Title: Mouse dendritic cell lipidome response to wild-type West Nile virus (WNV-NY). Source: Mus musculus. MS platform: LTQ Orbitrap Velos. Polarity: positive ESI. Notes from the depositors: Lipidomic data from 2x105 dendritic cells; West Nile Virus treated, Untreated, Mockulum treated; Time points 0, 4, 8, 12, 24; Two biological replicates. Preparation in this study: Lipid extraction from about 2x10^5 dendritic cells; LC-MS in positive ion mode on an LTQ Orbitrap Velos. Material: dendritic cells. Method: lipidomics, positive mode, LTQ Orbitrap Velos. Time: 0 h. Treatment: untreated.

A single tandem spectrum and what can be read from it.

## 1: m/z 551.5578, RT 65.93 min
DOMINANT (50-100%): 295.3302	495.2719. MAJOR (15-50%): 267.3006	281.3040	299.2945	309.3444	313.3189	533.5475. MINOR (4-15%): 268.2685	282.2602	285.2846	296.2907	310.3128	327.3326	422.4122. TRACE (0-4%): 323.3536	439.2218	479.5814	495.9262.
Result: Composition C35H71N2O2+; not identified further. This scan alone may not settle the call. Some main peaks are unassigned, so the spectrum may be mixed.
